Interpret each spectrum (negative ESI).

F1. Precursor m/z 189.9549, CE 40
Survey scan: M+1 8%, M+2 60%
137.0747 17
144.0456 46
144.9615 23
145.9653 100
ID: Composition C7H3Cl2O2-; not identified further. What was isolated is the M+1 isotope of that ion. Retention time: 227 s.

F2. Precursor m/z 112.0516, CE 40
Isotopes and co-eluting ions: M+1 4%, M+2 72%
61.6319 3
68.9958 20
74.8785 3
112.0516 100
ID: Ion formula probably C4H6N3O-. This scan alone may not settle the call. Retention time: 231 s.

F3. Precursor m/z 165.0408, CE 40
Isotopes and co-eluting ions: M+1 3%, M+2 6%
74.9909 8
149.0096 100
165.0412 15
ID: Formula candidates: C6H13OS2- (84% of fragment height). Retention time: 238 s.

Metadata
Species: Mus musculus
MS platform: Thermo Q Exactive Orbitrap
Strain: Rx-GFP knock-in EB5 embryonic stem cell line
Extract: 80% methanol
Treatment: none (no isotopic labeling)
Material: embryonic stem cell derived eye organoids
Genotype: wild type
Run details: chromatography: HILIC; XBridge BEH Amide (100 x 3.0mm, 3.5um)
Project: Natural abundance of isotopic metabolite detection in mouse eye orgnaoids.
Accession: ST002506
